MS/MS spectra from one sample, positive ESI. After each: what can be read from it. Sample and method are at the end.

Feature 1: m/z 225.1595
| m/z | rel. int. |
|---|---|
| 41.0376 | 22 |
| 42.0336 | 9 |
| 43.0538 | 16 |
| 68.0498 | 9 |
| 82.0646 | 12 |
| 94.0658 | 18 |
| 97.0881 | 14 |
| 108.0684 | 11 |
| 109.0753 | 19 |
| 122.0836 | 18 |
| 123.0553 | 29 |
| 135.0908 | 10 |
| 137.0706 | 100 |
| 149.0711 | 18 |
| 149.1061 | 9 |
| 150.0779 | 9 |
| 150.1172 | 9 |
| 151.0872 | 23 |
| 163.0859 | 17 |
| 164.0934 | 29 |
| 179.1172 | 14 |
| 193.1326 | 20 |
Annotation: Ion C12H21N2O2+, likely [M+H]+ of C12H20N2O2; structure open. Retention 9.5 min.
Peaks:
- 41.0376: C3H5+
- 42.0336: C2H4N+
- 43.0538: C3H7+
- 68.0498: C4H6N+
- 82.0646: C5H8N+
- 94.0658: C6H8N+
- 108.0684: C6H8N2+•
- 109.0753: C6H9N2+
- 122.0836: C7H10N2+•
- 123.0553: C6H7N2O+
- 135.0908: C8H11N2+ loss of C4H10O2
- 137.0706: C7H9N2O+ loss of C5H12O
- 149.1061: C9H13N2+ loss of C3H8O2
- 151.0872: C8H11N2O+ loss of C4H10O
- 163.0859: C9H11N2O+ loss of C3H10O
- 164.0934: C9H12N2O+•
- 179.1172: C10H15N2O+ loss of C2H6O
- 193.1326: C11H17N2O+ loss of CH4O
Candidates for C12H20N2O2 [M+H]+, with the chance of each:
- Aspergillic acid, CCC(C)c1cnc(CC(C)C)c(=O)n1O 50%
- 3,6-di(butan-2-yl)-1-hydroxypyrazin-2-one, CCC(C)c1ncc(C(C)CC)n(O)c1=O 9%
- other 41%

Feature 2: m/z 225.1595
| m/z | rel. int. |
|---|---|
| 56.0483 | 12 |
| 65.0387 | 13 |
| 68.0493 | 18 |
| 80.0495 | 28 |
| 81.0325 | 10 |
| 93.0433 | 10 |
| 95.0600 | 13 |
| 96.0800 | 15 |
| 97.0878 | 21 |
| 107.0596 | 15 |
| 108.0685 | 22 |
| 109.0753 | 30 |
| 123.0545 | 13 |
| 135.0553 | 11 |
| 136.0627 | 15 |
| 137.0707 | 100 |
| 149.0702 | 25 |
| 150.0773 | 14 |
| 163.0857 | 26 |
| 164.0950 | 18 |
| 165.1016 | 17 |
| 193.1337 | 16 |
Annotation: Tentative composition C12H21N2O2+. Retention 9.5 min.
Peaks:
- 65.0387: C5H5+
- 68.0493: C4H6N+
- 80.0495: C5H6N+
- 81.0325: C5H5O+
- 95.0600: C5H7N2+
- 96.0800: C6H10N+
- 107.0596: C6H7N2+
- 108.0685: C6H8N2+•
- 109.0753: C6H9N2+
- 123.0545: C6H7N2O+
- 136.0627: C7H8N2O+•
- 137.0707: C7H9N2O+ loss of C5H12O
- 163.0857: C9H11N2O+ loss of C3H10O
- 164.0950: C9H12N2O+•
- 165.1016: C9H13N2O+ loss of C3H8O
- 193.1337: C11H17N2O+ loss of CH4O

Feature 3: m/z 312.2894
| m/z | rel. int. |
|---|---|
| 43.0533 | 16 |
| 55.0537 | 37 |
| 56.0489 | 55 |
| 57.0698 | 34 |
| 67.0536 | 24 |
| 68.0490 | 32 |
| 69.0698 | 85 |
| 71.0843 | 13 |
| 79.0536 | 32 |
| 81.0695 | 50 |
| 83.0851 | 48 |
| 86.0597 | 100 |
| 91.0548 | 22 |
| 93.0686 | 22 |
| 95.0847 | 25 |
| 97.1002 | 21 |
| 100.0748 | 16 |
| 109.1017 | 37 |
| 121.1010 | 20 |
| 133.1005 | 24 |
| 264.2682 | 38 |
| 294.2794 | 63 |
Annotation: Tentatively the lipid SPB 19:2;O2 (C19H37NO2, [M+H]+). Retention 9.5 min.
Peaks:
- 43.0533: C3H7+
- 55.0537: C4H7+
- 56.0489: C3H6N+
- 57.0698: C4H9+
- 67.0536: C5H7+
- 68.0490: C4H6N+
- 69.0698: C5H9+
- 79.0536: C6H7+
- 81.0695: C6H9+
- 83.0851: C6H11+
- 86.0597: C4H8NO+
- 91.0548: C7H7+
- 95.0847: C7H11+
- 97.1002: C7H13+
- 100.0748: C5H10NO+
- 109.1017: C8H13+
- 121.1010: C9H13+
- 133.1005: C10H13+
- 264.2682: C18H34N+ loss of CH4O2
- 294.2794: C19H36NO+ loss of H2O

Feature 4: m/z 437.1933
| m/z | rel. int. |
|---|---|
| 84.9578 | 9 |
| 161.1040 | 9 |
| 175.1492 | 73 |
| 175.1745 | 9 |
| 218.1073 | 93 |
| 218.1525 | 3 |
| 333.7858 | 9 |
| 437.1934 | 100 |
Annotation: Tentative composition C24H30NaO6+. This scan alone may not settle the call. Retention 9.5 min.

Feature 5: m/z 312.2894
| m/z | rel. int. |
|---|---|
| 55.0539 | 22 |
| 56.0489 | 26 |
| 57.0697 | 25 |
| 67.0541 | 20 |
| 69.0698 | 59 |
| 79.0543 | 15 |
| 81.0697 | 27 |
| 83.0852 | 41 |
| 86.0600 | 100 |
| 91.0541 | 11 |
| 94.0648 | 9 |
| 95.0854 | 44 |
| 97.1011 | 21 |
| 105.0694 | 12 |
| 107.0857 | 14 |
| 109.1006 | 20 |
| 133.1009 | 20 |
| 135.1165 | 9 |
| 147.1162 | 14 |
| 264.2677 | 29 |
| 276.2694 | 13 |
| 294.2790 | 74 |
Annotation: Tentatively the lipid SPB 19:2;O2 (C19H37NO2, [M+H]+). Retention 9.6 min.
Peaks:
- 55.0539: C4H7+
- 56.0489: C3H6N+
- 57.0697: C4H9+
- 67.0541: C5H7+
- 69.0698: C5H9+
- 79.0543: C6H7+
- 81.0697: C6H9+
- 83.0852: C6H11+
- 86.0600: C4H8NO+
- 91.0541: C7H7+
- 94.0648: C6H8N+
- 95.0854: C7H11+
- 97.1011: C7H13+
- 105.0694: C8H9+
- 107.0857: C8H11+
- 109.1006: C8H13+
- 133.1009: C10H13+
- 135.1165: C10H15+
- 147.1162: C11H15+
- 264.2677: C18H34N+ loss of CH4O2
- 276.2694: C19H34N+ loss of 2 H2O
- 294.2790: C19H36NO+ loss of H2O

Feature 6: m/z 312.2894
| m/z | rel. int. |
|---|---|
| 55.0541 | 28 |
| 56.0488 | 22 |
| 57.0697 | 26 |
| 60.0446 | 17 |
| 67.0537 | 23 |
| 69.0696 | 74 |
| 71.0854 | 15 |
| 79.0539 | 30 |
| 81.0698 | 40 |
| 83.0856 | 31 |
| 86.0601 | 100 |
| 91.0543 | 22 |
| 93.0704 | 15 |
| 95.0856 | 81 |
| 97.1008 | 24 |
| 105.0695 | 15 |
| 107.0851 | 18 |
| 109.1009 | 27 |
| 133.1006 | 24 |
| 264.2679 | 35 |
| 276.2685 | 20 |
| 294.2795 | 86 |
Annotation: Tentatively the lipid SPB 19:2;O2 (C19H37NO2, [M+H]+). Retention 9.6 min.
Peaks:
- 55.0541: C4H7+
- 56.0488: C3H6N+
- 57.0697: C4H9+
- 60.0446: C2H6NO+
- 67.0537: C5H7+
- 69.0696: C5H9+
- 71.0854: C5H11+
- 79.0539: C6H7+
- 81.0698: C6H9+
- 83.0856: C6H11+
- 86.0601: C4H8NO+
- 91.0543: C7H7+
- 93.0704: C7H9+
- 95.0856: C7H11+
- 97.1008: C7H13+
- 105.0695: C8H9+
- 107.0851: C8H11+
- 109.1009: C8H13+
- 133.1006: C10H13+
- 264.2679: C18H34N+ loss of CH4O2
- 276.2685: C19H34N+ loss of 2 H2O
- 294.2795: C19H36NO+ loss of H2O

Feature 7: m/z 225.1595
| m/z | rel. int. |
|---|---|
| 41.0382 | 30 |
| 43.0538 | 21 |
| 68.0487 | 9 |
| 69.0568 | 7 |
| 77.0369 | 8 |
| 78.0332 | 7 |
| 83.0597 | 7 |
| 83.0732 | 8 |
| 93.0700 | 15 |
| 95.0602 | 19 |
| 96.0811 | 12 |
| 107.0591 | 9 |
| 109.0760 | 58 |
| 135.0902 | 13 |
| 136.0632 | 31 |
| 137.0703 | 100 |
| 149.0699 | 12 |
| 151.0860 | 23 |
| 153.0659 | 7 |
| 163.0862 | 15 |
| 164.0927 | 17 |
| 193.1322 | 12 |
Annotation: Ion C12H21N2O2+, likely [M+H]+ of C12H20N2O2; structure open. Retention 9.6 min.
Peaks:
- 41.0382: C3H5+
- 43.0538: C3H7+
- 68.0487: C4H6N+
- 78.0332: C5H4N+
- 83.0597: C4H7N2+
- 93.0700: C7H9+
- 95.0602: C5H7N2+
- 96.0811: C6H10N+
- 109.0760: C6H9N2+
- 136.0632: C7H8N2O+•
- 137.0703: C7H9N2O+ loss of C5H12O
- 151.0860: C8H11N2O+ loss of C4H10O
- 153.0659: C7H9N2O2+ loss of C5H12
- 163.0862: C9H11N2O+ loss of C3H10O
- 193.1322: C11H17N2O+ loss of CH4O
Candidates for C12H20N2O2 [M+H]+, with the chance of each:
- Aspergillic acid, CCC(C)c1cnc(CC(C)C)c(=O)n1O 50%
- 3,6-di(butan-2-yl)-1-hydroxypyrazin-2-one, CCC(C)c1ncc(C(C)CC)n(O)c1=O 9%
- other 41%

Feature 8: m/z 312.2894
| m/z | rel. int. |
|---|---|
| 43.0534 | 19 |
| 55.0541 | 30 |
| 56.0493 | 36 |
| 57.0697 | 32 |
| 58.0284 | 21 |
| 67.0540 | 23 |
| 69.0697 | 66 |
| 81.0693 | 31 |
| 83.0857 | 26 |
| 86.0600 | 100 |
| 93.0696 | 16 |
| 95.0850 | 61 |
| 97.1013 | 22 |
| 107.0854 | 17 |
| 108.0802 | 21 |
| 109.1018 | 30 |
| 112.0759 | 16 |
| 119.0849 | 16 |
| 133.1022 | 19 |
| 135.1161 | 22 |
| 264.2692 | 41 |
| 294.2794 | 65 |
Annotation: Tentatively the lipid SPB 19:2;O2 (C19H37NO2, [M+H]+). Retention 9.6 min.
Peaks:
- 43.0534: C3H7+
- 55.0541: C4H7+
- 56.0493: C3H6N+
- 57.0697: C4H9+
- 58.0284: C2H4NO+
- 67.0540: C5H7+
- 69.0697: C5H9+
- 81.0693: C6H9+
- 83.0857: C6H11+
- 86.0600: C4H8NO+
- 93.0696: C7H9+
- 95.0850: C7H11+
- 97.1013: C7H13+
- 107.0854: C8H11+
- 108.0802: C7H10N+
- 109.1018: C8H13+
- 112.0759: C6H10NO+
- 119.0849: C9H11+
- 135.1161: C10H15+
- 264.2692: C18H34N+ loss of CH4O2
- 294.2794: C19H36NO+ loss of H2O

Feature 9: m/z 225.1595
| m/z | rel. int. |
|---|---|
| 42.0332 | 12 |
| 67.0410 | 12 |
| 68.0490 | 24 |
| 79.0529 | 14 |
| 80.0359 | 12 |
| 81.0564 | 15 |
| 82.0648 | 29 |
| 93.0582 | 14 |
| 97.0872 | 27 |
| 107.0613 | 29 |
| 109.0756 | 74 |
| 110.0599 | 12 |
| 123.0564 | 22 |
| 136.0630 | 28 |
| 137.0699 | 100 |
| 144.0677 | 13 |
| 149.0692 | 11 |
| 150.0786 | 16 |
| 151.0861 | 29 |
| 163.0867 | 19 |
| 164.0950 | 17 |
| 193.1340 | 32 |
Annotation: Ion C12H21N2O2+, likely [M+H]+ of C12H20N2O2; structure open. Retention 9.6 min.
Peaks:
- 42.0332: C2H4N+
- 68.0490: C4H6N+
- 80.0359: C4H4N2+•
- 82.0648: C5H8N+
- 109.0756: C6H9N2+
- 110.0599: C6H8NO+
- 136.0630: C7H8N2O+•
- 137.0699: C7H9N2O+ loss of C5H12O
- 150.0786: C8H10N2O+•
- 151.0861: C8H11N2O+ loss of C4H10O
- 163.0867: C9H11N2O+ loss of C3H10O
- 164.0950: C9H12N2O+•
- 193.1340: C11H17N2O+ loss of CH4O
Candidates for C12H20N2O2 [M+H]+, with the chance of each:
- Aspergillic acid, CCC(C)c1cnc(CC(C)C)c(=O)n1O 50%
- 3,6-di(butan-2-yl)-1-hydroxypyrazin-2-one, CCC(C)c1ncc(C(C)CC)n(O)c1=O 9%
- other 41%

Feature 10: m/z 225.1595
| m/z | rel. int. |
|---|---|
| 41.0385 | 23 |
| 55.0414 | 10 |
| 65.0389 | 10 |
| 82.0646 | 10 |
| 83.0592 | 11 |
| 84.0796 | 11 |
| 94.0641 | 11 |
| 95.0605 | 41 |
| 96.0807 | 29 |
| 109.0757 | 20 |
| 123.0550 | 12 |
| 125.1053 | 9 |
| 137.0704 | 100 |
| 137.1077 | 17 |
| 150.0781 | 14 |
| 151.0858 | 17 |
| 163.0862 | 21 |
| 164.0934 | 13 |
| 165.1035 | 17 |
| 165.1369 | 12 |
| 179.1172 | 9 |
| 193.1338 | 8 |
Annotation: Tentative composition C12H21N2O2+. Retention 9.7 min.
Peaks:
- 41.0385: C3H5+
- 65.0389: C5H5+
- 82.0646: C5H8N+
- 83.0592: C4H7N2+
- 84.0796: C5H10N+
- 94.0641: C6H8N+
- 95.0605: C5H7N2+
- 96.0807: C6H10N+
- 109.0757: C6H9N2+
- 123.0550: C6H7N2O+
- 137.0704: C7H9N2O+ loss of C5H12O
- 137.1077: C8H13N2+ loss of C4H8O2
- 150.0781: C8H10N2O+•
- 151.0858: C8H11N2O+ loss of C4H10O
- 163.0862: C9H11N2O+ loss of C3H10O
- 164.0934: C9H12N2O+•
- 179.1172: C10H15N2O+ loss of C2H6O
- 193.1338: C11H17N2O+ loss of CH4O
Candidates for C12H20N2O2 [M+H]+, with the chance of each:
- Deoxyneo-beta-hydroxyaspergillic acid, CC(C)Cc1ncc(CC(C)(C)O)[nH]c1=O 8%
- CC(C)Cc1cnc(CC(C)CO)c(O)n1 (in silico) 5%
- other 87%

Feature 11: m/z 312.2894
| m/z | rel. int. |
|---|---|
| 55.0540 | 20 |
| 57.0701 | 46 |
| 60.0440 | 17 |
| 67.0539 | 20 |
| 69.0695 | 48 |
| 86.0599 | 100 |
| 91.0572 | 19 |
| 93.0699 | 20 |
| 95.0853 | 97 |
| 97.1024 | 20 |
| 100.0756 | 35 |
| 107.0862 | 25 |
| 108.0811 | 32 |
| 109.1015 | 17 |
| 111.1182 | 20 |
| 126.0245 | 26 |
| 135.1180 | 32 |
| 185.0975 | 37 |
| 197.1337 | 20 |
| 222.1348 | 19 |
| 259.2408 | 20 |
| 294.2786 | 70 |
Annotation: Tentatively the lipid SPB 19:2;O2 (C19H37NO2, [M+H]+). Retention 9.7 min.
Peaks:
- 55.0540: C4H7+
- 57.0701: C4H9+
- 60.0440: C2H6NO+
- 67.0539: C5H7+
- 69.0695: C5H9+
- 86.0599: C4H8NO+
- 93.0699: C7H9+
- 95.0853: C7H11+
- 100.0756: C5H10NO+
- 107.0862: C8H11+
- 108.0811: C7H10N+
- 109.1015: C8H13+
- 259.2408: C19H31+ loss of 2 H2O + NH3
- 294.2786: C19H36NO+ loss of H2O

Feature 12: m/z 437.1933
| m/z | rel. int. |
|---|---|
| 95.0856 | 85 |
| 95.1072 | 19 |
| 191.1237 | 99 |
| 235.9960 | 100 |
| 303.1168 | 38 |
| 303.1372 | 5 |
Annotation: Tentative composition C24H30NaO6+. This scan alone may not settle the call. Much of the strong signal is not assigned to this ion. Retention 9.7 min.

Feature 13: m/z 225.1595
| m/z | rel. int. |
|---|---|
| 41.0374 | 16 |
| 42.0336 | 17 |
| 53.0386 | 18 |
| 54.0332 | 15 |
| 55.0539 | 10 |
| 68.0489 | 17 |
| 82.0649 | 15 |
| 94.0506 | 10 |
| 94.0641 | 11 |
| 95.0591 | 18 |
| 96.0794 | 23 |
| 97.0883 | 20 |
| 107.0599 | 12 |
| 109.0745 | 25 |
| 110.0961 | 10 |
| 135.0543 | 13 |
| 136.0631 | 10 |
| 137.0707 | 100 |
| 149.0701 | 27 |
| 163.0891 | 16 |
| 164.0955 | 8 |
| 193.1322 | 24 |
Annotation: Ion C12H21N2O2+, likely [M+H]+ of C12H20N2O2; structure open. Retention 9.7 min.
Peaks:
- 42.0336: C2H4N+
- 53.0386: C4H5+
- 54.0332: C3H4N+
- 55.0539: C4H7+
- 68.0489: C4H6N+
- 82.0649: C5H8N+
- 94.0641: C6H8N+
- 107.0599: C6H7N2+
- 110.0961: C7H12N+
- 137.0707: C7H9N2O+ loss of C5H12O
- 193.1322: C11H17N2O+ loss of CH4O
Candidates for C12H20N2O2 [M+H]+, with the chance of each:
- Aspergillic acid, CCC(C)c1cnc(CC(C)C)c(=O)n1O 50%
- 3,6-di(butan-2-yl)-1-hydroxypyrazin-2-one, CCC(C)c1ncc(C(C)CC)n(O)c1=O 9%
- other 41%

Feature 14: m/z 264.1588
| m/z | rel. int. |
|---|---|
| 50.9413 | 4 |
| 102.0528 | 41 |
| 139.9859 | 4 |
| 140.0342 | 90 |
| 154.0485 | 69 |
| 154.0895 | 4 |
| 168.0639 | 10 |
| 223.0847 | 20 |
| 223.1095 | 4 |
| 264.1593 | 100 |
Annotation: The ion is C15H22NO3+. This scan alone may not settle the call. Retention 9.7 min.

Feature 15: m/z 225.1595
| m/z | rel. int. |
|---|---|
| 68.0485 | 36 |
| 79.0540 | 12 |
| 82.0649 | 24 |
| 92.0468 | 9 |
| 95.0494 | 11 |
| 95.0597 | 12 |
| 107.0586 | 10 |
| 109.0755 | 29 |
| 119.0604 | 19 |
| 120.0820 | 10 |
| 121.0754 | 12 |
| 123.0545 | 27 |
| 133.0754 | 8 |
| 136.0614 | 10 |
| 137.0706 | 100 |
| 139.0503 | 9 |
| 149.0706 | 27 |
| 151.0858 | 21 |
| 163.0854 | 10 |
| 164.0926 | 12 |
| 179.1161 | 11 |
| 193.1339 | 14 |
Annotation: Ion C12H21N2O2+, likely [M+H]+ of C12H20N2O2; structure open. Retention 9.7 min.
Peaks:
- 68.0485: C4H6N+
- 79.0540: C6H7+
- 82.0649: C5H8N+
- 95.0494: C6H7O+
- 95.0597: C5H7N2+
- 109.0755: C6H9N2+
- 119.0604: C7H7N2+
- 121.0754: C7H9N2+
- 123.0545: C6H7N2O+
- 137.0706: C7H9N2O+ loss of C5H12O
- 139.0503: C6H7N2O2+ loss of C6H14
- 151.0858: C8H11N2O+ loss of C4H10O
- 163.0854: C9H11N2O+ loss of C3H10O
- 193.1339: C11H17N2O+ loss of CH4O
Candidates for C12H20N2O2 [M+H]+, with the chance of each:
- Aspergillic acid, CCC(C)c1cnc(CC(C)C)c(=O)n1O 50%
- 3,6-di(butan-2-yl)-1-hydroxypyrazin-2-one, CCC(C)c1ncc(C(C)CC)n(O)c1=O 9%
- other 41%

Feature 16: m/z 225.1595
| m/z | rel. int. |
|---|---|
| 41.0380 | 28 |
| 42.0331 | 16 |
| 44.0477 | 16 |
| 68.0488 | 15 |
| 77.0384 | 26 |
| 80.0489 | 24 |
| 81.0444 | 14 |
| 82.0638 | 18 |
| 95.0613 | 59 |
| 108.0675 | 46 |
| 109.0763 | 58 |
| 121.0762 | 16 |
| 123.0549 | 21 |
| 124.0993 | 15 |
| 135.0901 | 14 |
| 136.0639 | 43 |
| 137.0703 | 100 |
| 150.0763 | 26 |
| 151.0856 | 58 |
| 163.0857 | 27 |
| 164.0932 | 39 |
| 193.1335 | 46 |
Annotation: Tentative composition C12H21N2O2+. Retention 9.8 min.
Peaks:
- 41.0380: C3H5+
- 42.0331: C2H4N+
- 68.0488: C4H6N+
- 77.0384: C6H5+
- 80.0489: C5H6N+
- 81.0444: C4H5N2+
- 108.0675: C6H8N2+•
- 109.0763: C6H9N2+
- 121.0762: C7H9N2+
- 123.0549: C6H7N2O+
- 137.0703: C7H9N2O+ loss of C5H12O
- 151.0856: C8H11N2O+ loss of C4H10O
- 163.0857: C9H11N2O+ loss of C3H10O
- 164.0932: C9H12N2O+•
- 193.1335: C11H17N2O+ loss of CH4O

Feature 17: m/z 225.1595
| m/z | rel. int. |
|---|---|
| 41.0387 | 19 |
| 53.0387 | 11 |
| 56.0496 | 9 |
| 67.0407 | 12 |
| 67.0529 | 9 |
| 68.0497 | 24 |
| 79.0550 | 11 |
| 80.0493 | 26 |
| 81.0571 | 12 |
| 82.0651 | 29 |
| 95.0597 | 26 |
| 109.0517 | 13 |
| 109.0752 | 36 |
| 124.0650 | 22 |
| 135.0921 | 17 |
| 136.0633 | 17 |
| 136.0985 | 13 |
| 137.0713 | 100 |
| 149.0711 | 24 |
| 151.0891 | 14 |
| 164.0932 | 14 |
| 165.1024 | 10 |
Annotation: Tentative composition C12H21N2O2+. Retention 9.8 min.
Peaks:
- 41.0387: C3H5+
- 53.0387: C4H5+
- 56.0496: C3H6N+
- 68.0497: C4H6N+
- 79.0550: C6H7+
- 80.0493: C5H6N+
- 82.0651: C5H8N+
- 95.0597: C5H7N2+
- 109.0517: C6H7NO+•
- 109.0752: C6H9N2+
- 135.0921: C8H11N2+ loss of C4H10O2
- 136.0633: C7H8N2O+•
- 136.0985: C8H12N2+•
- 137.0713: C7H9N2O+ loss of C5H12O
- 164.0932: C9H12N2O+•
- 165.1024: C9H13N2O+ loss of C3H8O
Candidates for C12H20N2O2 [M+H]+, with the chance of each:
- Aspergillic acid, CCC(C)c1cnc(CC(C)C)c(=O)n1O 33%
- Deoxyneo-beta-hydroxyaspergillic acid, CC(C)Cc1ncc(CC(C)(C)O)[nH]c1=O 21%
- other 46%

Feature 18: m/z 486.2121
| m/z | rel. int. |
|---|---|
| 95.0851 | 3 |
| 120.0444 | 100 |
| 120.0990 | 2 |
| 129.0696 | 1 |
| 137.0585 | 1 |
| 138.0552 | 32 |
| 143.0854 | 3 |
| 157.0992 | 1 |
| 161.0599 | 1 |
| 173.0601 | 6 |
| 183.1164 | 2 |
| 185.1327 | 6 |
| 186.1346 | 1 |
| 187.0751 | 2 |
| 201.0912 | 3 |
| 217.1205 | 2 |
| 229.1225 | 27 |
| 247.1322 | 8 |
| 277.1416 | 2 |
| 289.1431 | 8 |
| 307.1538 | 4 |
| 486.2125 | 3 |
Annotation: Candidate ion formulas, none certain: C26H32NO8+, score 0.75. Under C26H32NO8+: fragments: 289.1431 C17H21O4+, 247.1322 C15H19O3+, 229.1225 C15H17O2+, 185.1327 C14H17+, 173.0601 C11H9O2+, 138.0552 C7H8NO2+, 120.0444 C7H6NO+. Retention 9.8 min.

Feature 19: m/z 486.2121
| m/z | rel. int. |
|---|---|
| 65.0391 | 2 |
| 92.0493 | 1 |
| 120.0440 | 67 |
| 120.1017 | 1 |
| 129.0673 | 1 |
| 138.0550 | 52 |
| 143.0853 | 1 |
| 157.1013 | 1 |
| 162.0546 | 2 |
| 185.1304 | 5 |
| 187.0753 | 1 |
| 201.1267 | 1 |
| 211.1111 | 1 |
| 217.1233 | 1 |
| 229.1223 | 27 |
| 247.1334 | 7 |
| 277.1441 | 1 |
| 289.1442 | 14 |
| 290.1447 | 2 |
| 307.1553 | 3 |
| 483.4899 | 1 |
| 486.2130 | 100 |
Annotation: Candidate ion formulas, none certain: C26H32NO8+, score 0.77; C21H37NNaO8S+, score 0.11. Under C26H32NO8+: main product ions: 289.1442 C17H21O4+, 247.1334 C15H19O3+, 229.1223 C15H17O2+, 138.0550 C7H8NO2+, 120.0440 C7H6NO+. Retention 9.9 min.

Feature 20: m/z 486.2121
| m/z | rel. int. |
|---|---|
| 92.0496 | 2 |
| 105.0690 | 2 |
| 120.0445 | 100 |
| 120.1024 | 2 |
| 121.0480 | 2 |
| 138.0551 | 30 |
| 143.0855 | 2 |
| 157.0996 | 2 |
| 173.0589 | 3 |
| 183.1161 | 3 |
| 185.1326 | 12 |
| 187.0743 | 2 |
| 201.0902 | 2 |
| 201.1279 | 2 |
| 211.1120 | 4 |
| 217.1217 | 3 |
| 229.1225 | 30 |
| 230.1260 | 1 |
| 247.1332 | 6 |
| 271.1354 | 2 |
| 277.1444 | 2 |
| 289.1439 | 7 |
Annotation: Candidate ion formulas, none certain: C26H32NO8+, score 0.76. Under C26H32NO8+: fragments: 289.1439 C17H21O4+, 247.1332 C15H19O3+, 229.1225 C15H17O2+, 185.1326 C14H17+, 138.0551 C7H8NO2+, 120.0445 C7H6NO+. Retention 9.9 min.

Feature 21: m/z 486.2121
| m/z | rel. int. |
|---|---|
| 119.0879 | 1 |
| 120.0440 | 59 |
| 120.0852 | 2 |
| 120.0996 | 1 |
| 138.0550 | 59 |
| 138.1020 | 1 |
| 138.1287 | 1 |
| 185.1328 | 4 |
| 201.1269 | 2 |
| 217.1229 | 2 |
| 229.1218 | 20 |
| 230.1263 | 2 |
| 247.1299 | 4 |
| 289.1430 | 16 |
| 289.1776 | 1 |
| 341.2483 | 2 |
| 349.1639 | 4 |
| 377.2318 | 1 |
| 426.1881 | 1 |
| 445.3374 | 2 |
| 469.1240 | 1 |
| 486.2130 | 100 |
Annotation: Low-mass fragments fit 138.0550 C7H8NO2+. Candidate ion formulas, none certain: C21H37NNaO8S+, score 0.19. Retention 9.9 min.

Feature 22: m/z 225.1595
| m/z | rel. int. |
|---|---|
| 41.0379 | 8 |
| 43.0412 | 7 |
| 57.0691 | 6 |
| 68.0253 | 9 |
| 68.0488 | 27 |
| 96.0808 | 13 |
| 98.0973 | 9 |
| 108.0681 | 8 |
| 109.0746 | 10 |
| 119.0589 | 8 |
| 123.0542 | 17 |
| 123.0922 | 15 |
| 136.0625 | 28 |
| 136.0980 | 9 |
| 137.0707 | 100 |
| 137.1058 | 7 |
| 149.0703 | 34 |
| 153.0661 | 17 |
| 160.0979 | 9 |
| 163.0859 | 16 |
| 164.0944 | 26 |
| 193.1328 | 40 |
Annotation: Ion C12H21N2O2+, likely [M+H]+ of C12H20N2O2; structure open. Retention 9.9 min.
Peaks:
- 41.0379: C3H5+
- 57.0691: C4H9+
- 68.0488: C4H6N+
- 96.0808: C6H10N+
- 123.0542: C6H7N2O+
- 123.0922: C7H11N2+
- 136.0625: C7H8N2O+•
- 137.0707: C7H9N2O+ loss of C5H12O
- 153.0661: C7H9N2O2+ loss of C5H12
- 163.0859: C9H11N2O+ loss of C3H10O
- 164.0944: C9H12N2O+•
- 193.1328: C11H17N2O+ loss of CH4O
Candidates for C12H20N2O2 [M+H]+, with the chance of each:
- Aspergillic acid, CCC(C)c1cnc(CC(C)C)c(=O)n1O 50%
- 3,6-di(butan-2-yl)-1-hydroxypyrazin-2-one, CCC(C)c1ncc(C(C)CC)n(O)c1=O 9%
- other 41%

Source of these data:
Sample origin: Aspergillus section Flavi
Acquired on: Agilent Quadrupole Time-of-Flight LC/MS
Run details: medium: Czapek yeast agar (CYA); extract: isopropanol:ethyl acetate (1:3) with 1% formic acid; material: agar culture plugs; time: 7 days
Dataset: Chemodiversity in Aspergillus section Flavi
